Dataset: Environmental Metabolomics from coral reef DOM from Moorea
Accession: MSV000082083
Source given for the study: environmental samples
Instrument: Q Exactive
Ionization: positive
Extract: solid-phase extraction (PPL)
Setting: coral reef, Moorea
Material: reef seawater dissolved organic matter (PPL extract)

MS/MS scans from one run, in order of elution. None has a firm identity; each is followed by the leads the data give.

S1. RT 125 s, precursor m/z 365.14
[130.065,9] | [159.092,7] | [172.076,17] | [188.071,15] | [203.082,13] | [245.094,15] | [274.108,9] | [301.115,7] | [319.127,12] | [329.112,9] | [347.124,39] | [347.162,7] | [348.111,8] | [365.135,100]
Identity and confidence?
Low-mass fragments fit 159.092 C10H11N2+, 130.065 C9H8N+.

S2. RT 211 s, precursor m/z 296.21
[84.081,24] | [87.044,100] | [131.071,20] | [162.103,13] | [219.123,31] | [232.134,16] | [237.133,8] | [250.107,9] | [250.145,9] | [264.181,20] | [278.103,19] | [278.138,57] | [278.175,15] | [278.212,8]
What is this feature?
Low-mass fragments fit 162.103 C9H12N3+, 87.044 C4H7O2+, 84.081 C5H10N+.

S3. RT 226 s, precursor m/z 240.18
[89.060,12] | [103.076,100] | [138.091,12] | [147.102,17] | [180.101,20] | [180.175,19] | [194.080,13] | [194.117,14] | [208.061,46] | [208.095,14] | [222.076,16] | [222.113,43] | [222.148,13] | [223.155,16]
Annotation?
Not annotated.
